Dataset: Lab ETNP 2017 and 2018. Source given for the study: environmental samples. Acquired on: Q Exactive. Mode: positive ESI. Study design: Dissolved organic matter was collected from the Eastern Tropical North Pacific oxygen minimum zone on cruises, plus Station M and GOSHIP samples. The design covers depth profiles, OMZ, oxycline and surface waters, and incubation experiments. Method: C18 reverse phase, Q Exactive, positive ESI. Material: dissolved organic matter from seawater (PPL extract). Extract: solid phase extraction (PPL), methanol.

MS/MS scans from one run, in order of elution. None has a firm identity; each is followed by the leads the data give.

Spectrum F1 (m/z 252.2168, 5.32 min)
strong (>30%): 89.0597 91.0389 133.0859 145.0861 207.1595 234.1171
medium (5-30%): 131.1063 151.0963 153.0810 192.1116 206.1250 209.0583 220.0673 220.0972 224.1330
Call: Best ion formula, uncertain: C12H30NO4+. A better scan would help confirm this.

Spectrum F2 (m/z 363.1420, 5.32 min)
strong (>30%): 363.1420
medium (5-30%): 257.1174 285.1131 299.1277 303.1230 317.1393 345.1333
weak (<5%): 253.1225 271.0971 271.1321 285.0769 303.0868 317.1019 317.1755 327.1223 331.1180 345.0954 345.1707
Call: No confident formula. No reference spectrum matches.

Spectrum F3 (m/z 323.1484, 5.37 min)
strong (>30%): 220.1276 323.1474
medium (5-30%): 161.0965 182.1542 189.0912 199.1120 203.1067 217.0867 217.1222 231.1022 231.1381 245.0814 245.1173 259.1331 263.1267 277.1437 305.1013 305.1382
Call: Best ion formula, uncertain: C17H23O6+.

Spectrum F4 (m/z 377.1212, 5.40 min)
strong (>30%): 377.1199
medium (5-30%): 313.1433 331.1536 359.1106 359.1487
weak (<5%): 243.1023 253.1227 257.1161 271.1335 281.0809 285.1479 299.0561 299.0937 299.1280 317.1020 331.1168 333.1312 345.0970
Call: Mass differences fit H2O to 359.1106, CO2 to 333.1312, CH2O2 to 331.1168. No confident formula. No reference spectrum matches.

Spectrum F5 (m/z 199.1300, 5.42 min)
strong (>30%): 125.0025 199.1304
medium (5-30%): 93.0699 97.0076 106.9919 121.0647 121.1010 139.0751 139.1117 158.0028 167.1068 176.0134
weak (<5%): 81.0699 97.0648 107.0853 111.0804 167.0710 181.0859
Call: Best ion formula, uncertain: C9H20NaO3+. Another ion of the same compound would help confirm this. Much of the strong signal is not assigned to this ion.

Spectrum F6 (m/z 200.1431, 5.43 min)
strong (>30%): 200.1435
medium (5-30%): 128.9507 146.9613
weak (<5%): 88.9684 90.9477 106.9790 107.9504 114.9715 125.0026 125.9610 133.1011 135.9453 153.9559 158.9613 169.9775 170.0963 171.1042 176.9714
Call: Reads as inorganic or metal-containing ion. Confidence 0.80.

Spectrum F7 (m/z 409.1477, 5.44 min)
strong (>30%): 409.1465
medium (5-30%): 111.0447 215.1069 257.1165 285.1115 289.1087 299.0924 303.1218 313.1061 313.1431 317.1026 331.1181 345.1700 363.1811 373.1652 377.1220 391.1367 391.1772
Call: Mass differences fit H2O to 391.1367, CH4O to 377.1220. No confident formula. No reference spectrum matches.

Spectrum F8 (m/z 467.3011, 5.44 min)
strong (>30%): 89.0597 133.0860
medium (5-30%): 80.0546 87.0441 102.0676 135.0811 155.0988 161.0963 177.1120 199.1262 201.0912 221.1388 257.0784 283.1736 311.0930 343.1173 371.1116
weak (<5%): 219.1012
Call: By mass alone: 133.0860 C6H13O3+, 89.0597 C4H9O2+, 87.0441 C4H7O2+. Ranked ion formulas (unconfirmed): C26H43O7+ 0.10. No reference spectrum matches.

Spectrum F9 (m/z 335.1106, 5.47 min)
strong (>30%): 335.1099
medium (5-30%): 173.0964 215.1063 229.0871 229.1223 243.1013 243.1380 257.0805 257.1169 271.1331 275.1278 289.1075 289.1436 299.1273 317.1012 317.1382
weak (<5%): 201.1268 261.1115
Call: Reads as calcium adduct ion (CaC15H23N2O2S+). Confidence 0.60.

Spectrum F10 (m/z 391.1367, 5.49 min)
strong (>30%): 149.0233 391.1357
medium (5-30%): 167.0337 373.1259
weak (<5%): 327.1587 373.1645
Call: Best ion formula, uncertain: C18H24NaO8+. Another ion of the same compound would help confirm this. Confidence 0.62.
Peak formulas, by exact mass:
  149.0233 C8H5O3+
  167.0337 C8H7O4+
  373.1259 C18H22NaO7+ (H2O lost)
  391.1357 C18H24NaO8+ precursor

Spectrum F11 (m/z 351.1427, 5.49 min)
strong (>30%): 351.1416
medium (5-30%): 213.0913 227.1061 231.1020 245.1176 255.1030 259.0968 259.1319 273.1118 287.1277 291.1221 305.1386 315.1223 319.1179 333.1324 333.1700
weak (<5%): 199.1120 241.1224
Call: C18H23O7+; most likely C18H22O7 as [M+H]+. No structure assigned. Confidence 0.83.
Peak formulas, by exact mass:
  199.1120 C14H15O+
  213.0913 C14H13O2+
  227.1061 C15H15O2+
  231.1020 C14H15O3+
  241.1224 C16H17O2+
  245.1176 C15H17O3+
  259.0968 C15H15O4+ (C3H8O3 lost)
  259.1319 C16H19O3+ (C2H4O4 lost)
  273.1118 C16H17O4+ (C2H6O3 lost)
  287.1277 C17H19O4+ (CH2O2 + H2O lost)
  291.1221 C16H19O5+ (C2H4O2 lost)
  305.1386 C17H21O5+ (CH2O2 lost)
  315.1223 C18H19O5+ (2 H2O lost)
  319.1179 C17H19O6+ (CH4O lost)
  333.1324 C18H21O6+ (H2O lost)
  351.1416 C18H23O7+ precursor

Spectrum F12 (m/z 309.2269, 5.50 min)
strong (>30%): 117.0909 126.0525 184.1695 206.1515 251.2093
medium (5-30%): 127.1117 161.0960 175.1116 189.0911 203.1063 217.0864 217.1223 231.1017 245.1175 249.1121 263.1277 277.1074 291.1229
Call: The ion is C15H33O6+. A better scan would help confirm this.

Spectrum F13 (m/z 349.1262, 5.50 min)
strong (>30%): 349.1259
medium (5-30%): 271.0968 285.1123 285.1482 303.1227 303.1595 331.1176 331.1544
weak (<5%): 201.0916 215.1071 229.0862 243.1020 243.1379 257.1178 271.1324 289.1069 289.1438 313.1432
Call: No confident formula. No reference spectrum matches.

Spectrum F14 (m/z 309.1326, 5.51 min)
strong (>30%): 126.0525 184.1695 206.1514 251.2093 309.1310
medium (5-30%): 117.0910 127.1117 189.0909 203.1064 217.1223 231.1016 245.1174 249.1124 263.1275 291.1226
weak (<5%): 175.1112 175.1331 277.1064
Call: By mass alone: 127.1117 C8H15O+, 117.0910 C6H13O2+. No confident formula. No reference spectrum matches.

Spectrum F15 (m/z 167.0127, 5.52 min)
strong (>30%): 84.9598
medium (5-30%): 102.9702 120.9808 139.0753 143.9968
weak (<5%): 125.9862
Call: Reads as inorganic or metal-containing ion. Confidence 0.80.

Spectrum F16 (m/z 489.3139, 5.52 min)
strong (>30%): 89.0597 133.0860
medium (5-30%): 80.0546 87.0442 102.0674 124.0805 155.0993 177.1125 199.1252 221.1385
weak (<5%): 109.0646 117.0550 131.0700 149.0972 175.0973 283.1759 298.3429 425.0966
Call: By mass alone: 133.0860 C6H13O3+, 89.0597 C4H9O2+, 87.0442 C4H7O2+. No confident formula. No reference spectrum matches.

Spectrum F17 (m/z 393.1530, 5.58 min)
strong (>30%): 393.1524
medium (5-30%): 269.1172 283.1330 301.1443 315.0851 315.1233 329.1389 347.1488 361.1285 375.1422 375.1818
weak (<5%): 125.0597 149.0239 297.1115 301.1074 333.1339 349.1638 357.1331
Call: C20H25O8+; most likely C20H24O8 as [M+H]+. No structure assigned. A better scan would help confirm this. Confidence 0.70.
Peak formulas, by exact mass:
  125.0597 C7H9O2+
  149.0239 C8H5O3+
  269.1172 C17H17O3+
  283.1330 C18H19O3+
  297.1115 C18H17O4+ (C2H8O4 lost)
  301.1074 C17H17O5+ (C3H8O3 lost)
  301.1443 C18H21O4+ (C2H4O4 lost)
  315.1233 C18H19O5+ (C2H6O3 lost)
  329.1389 C19H21O5+ (CH2O2 + H2O lost)
  333.1339 C18H21O6+ (C2H4O2 lost)
  347.1488 C19H23O6+ (CH2O2 lost)
  349.1638 C19H25O6+ (CO2 lost)
  357.1331 C20H21O6+ (2 H2O lost)
  361.1285 C19H21O7+ (CH4O lost)
  393.1524 C20H25O8+ precursor
Possible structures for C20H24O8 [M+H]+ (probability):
  CC1=CC(=O)C(O)C2(C)C1CC1OC(=O)C(C)C(CC(=O)O)C13COC(=O)C23 17%
  CC1C(=O)OC2CC34C5CC(C(C)(C)C)C36CC(=O)OC6OC4(C(=O)O5)C21O 11%
  CC1C(=O)OC2C1C13OC4OC(=O)CC45C(C(C)(C)C)CC(OC1=O)C35C2O 6%
  CC1C(C)C23C(OC(=O)C2O)OC24C(=O)OC1C32C(C)C1OC(=O)C(C)C14C 4%
  CC1C(=O)OC2CC34C5CC(C(C)(C)C)C36C(OC(=O)C6O)OC4(C(=O)O5)C21 4%
  something else 58%

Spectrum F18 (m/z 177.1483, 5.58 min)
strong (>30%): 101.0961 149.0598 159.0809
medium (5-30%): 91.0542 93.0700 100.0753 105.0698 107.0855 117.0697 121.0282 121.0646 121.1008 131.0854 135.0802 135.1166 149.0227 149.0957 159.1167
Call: C9H21O3+; most likely C9H20O3 as [M+H]+. No structure assigned.

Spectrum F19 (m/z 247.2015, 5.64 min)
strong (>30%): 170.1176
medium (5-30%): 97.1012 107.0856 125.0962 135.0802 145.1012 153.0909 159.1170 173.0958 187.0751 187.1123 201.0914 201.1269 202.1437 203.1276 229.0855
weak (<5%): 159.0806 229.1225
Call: Mass differences fit C2H7N to 202.1437. By mass alone: 125.0962 C8H13O+, 97.1012 C7H13+. Ranked ion formulas (unconfirmed): C12H27N2O3+ 0.28. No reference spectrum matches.

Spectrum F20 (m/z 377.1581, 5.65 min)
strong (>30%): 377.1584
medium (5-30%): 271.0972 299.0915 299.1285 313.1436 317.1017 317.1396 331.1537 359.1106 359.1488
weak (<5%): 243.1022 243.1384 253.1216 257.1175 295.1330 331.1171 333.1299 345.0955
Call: C20H25O7+; most likely C20H24O7 as [M+H]+. No structure assigned. A better scan would help confirm this. Confidence 0.74.
Peak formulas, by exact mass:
  243.1022 C15H15O3+
  243.1384 C16H19O2+
  253.1216 C17H17O2+
  257.1175 C16H17O3+
  271.0972 C16H15O4+
  295.1330 C19H19O3+ (CH6O4 lost)
  299.0915 C17H15O5+ (C3H10O2 lost)
  299.1285 C18H19O4+ (C2H6O3 lost)
  313.1436 C19H21O4+ (CH2O2 + H2O lost)
  317.1017 C17H17O6+ (C3H8O lost)
  331.1171 C18H19O6+ (C2H6O lost)
  331.1537 C19H23O5+ (CH2O2 lost)
  359.1488 C20H23O6+ (H2O lost)
  377.1584 C20H25O7+ precursor
Possible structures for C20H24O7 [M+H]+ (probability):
  Ailanthone, C=C1C(O)C2(O)OCC34C(CC5C(C)=CC(=O)C(O)C5(C)C23)OC(=O)CC14 11%
  something else 89%

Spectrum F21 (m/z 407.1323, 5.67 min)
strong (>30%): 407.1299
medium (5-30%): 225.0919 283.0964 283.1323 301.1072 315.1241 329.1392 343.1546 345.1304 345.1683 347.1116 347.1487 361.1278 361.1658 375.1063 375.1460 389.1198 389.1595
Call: Mass differences fit CH4O to 375.1063, CH2O2 to 361.1278, C2H4O2 to 347.1116. No confident formula. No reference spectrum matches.

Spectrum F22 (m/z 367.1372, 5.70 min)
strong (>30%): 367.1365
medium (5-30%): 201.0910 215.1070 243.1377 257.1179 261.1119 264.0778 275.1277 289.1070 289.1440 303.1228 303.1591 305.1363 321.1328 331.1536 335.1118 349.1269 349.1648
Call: C18H23O8+; most likely C18H22O8 as [M+H]+. No structure assigned. A better scan would help confirm this. Confidence 0.73.
Peak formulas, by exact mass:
  201.0910 C13H13O2+
  215.1070 C14H15O2+
  243.1377 C16H19O2+
  257.1179 C16H17O3+
  261.1119 C15H17O4+
  264.0778 C17H12O3+•
  275.1277 C16H19O4+ (C2H4O4 lost)
  289.1070 C16H17O5+ (C2H6O3 lost)
  289.1440 C17H21O4+ (CH2O4 lost)
  303.1228 C17H19O5+ (CH2O2 + H2O lost)
  321.1328 C17H21O6+ (CH2O2 lost)
  335.1118 C17H19O7+ (CH4O lost)
  367.1365 C18H23O8+ precursor

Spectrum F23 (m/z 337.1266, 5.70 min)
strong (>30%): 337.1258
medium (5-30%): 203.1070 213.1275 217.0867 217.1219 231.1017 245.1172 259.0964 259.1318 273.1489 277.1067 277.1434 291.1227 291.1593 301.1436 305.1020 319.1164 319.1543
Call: Mass differences fit H2O to 319.1164, C2H4O2 to 277.1067. No confident formula. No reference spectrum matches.

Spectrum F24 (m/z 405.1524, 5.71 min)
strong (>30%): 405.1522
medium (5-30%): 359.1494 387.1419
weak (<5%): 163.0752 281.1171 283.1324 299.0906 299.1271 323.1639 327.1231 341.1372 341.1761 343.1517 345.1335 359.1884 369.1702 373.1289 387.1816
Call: Mass differences fit H2O to 387.1419, CH2O2 + H2O to 341.1372. No confident formula. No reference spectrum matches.

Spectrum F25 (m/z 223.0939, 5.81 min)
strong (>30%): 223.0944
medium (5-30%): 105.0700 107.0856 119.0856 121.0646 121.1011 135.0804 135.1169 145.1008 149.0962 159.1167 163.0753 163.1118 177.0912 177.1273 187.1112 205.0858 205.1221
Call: Best ion formula, uncertain: C10H16NaO4+. Confidence 0.59.
Peak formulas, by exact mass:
  105.0700 C8H9+
  107.0856 C8H11+
  119.0856 C9H11+
  121.0646 C8H9O+
  121.1011 C9H13+
  135.0804 C9H11O+ (CH5NaO3 lost)
  149.0962 C10H13O+ (H3NaO3 lost)
  163.0753 C10H11O2+ (H5NaO2 lost)
  223.0944 C10H16NaO4+ precursor
